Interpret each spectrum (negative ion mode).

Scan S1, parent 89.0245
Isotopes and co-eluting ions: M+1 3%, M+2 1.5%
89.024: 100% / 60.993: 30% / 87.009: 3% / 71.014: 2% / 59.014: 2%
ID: Likely Dihydroxyacetone, O=C(CO)CO or a close isomer (C3H6O3, [M-H]-). RT = 0.0 min CE 30.
Chance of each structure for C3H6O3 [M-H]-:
  Dihydroxyacetone, O=C(CO)CO: 26%
  Lactic acid, CC(O)C(=O)O: 15%
  3-hydroxypropionic acid, O=C(O)CCO: 7%
  other: 52%
Peak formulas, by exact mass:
  59.014 C2H3O2- (CH2O lost)
  60.993 CHO3- (C2H4 lost)
  71.014 C3H3O2- (H2O lost)
  89.024 C3H5O3- precursor

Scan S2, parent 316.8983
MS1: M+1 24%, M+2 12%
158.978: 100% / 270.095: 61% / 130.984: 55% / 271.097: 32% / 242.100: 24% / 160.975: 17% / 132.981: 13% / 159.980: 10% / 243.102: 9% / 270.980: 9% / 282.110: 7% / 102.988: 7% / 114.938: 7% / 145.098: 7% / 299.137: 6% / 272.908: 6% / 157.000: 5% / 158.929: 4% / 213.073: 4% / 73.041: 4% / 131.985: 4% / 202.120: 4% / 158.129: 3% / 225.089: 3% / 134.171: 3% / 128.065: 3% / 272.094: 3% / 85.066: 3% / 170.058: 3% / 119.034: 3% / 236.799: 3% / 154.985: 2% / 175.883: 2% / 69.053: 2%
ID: Reads as inorganic or metal-containing ion. RT = 0.7 min CE 30.

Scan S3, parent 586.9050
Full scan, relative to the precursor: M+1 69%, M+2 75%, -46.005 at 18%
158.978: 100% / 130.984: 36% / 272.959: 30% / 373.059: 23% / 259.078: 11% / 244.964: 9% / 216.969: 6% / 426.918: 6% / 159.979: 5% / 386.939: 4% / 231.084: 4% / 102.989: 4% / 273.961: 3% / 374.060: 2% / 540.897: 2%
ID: Reads as inorganic or metal-containing ion. RT = 0.7 min CE 30.

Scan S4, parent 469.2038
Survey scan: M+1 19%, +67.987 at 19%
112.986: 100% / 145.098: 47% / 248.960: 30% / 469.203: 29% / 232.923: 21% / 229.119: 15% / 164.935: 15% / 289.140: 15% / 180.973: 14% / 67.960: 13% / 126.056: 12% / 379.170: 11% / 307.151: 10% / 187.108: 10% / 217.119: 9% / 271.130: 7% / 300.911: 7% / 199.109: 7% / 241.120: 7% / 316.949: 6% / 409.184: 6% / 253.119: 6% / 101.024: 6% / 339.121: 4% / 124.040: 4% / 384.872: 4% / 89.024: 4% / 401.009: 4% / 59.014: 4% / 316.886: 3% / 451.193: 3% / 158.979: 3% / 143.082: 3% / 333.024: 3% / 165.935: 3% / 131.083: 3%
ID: Best ion formula, uncertain: C18H33N2O12-. Some main peaks are unassigned, so the spectrum may be mixed. RT = 0.7 min CE 30.

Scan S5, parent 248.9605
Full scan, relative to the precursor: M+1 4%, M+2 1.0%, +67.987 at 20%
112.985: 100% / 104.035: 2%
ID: Reads as inorganic or metal-containing ion. This scan alone may not settle the call. RT = 0.8 min CE 30.

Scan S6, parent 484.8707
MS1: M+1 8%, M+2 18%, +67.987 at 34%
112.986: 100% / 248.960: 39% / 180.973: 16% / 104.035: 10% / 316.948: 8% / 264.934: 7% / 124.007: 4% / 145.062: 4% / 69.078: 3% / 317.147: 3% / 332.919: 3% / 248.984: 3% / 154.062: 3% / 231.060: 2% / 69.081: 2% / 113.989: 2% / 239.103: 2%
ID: Reads as salt cluster ion (C7H7O14Na4K2-). RT = 0.8 min CE 30.

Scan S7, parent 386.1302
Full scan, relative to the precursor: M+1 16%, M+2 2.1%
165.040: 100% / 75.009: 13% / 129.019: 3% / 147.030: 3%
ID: Best ion formula, uncertain: C13H24NO12-. This ion alone may not settle the call. RT = 0.8 min CE 30.
Peak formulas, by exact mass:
  75.009 C2H3O3-
  165.040 C5H9O6-

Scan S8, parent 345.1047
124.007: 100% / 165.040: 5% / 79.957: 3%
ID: Best ion formula, uncertain: C11H21O12-. This ion alone may not settle the call. Some main peaks are unassigned, so the spectrum may be mixed. The spectrum may be mixed. RT = 0.8 min CE 30.

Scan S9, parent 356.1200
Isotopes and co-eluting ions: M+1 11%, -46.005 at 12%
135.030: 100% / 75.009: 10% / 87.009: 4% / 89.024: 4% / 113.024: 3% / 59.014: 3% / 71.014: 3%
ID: Best ion formula, uncertain: C12H22NO11-. This ion alone may not settle the call. RT = 0.8 min CE 30.
Peak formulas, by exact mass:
  75.009 C2H3O3-
  87.009 C3H3O3-
  89.024 C3H5O3-
  135.030 C4H7O5-

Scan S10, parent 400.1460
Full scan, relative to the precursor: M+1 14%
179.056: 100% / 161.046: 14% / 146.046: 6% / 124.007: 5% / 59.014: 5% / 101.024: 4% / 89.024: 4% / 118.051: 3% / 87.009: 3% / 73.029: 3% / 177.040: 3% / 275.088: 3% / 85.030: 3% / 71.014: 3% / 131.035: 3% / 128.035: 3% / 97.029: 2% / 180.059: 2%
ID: Best ion formula, uncertain: C14H26NO12-. RT = 0.8 min CE 30.
Peak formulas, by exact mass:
  59.014 C2H3O2-
  101.024 C4H5O3-
  146.046 C5H8NO4-
  161.046 C6H9O5-
  179.056 C6H11O6-

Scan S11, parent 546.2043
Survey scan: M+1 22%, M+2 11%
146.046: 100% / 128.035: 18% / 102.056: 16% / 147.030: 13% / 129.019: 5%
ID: Unassigned. RT = 0.9 min CE 30.

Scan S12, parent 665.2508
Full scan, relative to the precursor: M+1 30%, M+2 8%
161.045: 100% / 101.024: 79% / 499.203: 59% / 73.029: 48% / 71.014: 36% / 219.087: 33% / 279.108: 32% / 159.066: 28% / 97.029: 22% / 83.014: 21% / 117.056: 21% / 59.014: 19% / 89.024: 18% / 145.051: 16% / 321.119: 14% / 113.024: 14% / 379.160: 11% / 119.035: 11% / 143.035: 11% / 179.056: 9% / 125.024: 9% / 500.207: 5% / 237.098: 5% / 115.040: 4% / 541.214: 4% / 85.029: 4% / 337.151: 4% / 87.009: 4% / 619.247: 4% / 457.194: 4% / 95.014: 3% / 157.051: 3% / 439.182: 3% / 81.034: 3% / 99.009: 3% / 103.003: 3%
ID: Likely formula C24H44O18 ([M+HCOO]-, ion C25H45O20-). RT = 0.9 min CE 30.
Peak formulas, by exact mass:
  59.014 C2H3O2-
  71.014 C3H3O2-
  73.029 C3H5O2-
  83.014 C4H3O2-
  85.029 C4H5O2-
  89.024 C3H5O3-
  97.029 C5H5O2-
  101.024 C4H5O3-
  113.024 C5H5O3-
  115.040 C5H7O3-
  117.056 C5H9O3-
  119.035 C4H7O4-
  125.024 C6H5O3-
  143.035 C6H7O4-
  145.051 C6H9O4-
  159.066 C7H11O4-
  161.045 C6H9O5-
  179.056 C6H11O6-
  219.087 C9H15O6-
  237.098 C9H17O7-
  279.108 C11H19O8-
  321.119 C13H21O9-
  379.160 C16H27O10-
  499.203 C20H35O14- (C5H10O6 lost)
  541.214 C22H37O15- (C3H8O5 lost)

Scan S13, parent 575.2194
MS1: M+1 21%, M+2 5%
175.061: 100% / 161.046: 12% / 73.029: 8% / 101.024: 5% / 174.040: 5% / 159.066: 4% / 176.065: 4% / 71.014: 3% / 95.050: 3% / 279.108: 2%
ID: Best ion formula, uncertain: C22H39O17-. RT = 0.9 min CE 30.
Peak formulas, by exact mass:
  73.029 C3H5O2-
  101.024 C4H5O3-
  159.066 C7H11O4-
  161.046 C6H9O5-
  175.061 C7H11O5-

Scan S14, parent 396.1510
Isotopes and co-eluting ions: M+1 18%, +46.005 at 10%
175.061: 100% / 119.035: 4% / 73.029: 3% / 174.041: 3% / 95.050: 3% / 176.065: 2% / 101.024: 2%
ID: Best ion formula, uncertain: C15H26NO11-. RT = 0.9 min CE 30.
Peak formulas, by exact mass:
  175.061 C7H11O5-

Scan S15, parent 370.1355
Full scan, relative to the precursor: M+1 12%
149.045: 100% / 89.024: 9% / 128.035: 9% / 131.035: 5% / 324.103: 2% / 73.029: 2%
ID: Best ion formula, uncertain: C13H24NO11-. This ion alone may not settle the call. RT = 0.9 min CE 30.
Peak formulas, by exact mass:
  89.024 C3H5O3-
  128.035 C5H6NO3-
  131.035 C5H7O4-
  149.045 C5H9O5-

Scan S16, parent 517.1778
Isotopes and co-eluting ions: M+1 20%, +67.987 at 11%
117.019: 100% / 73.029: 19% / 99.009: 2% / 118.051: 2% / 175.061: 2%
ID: Best ion formula, uncertain: C19H33O16-. This ion alone may not settle the call. RT = 0.9 min CE 30.
Peak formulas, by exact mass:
  73.029 C3H5O2-
  117.019 C4H5O4-

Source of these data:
Mass spectrometer: Thermo Scientific Q Exactive Plus
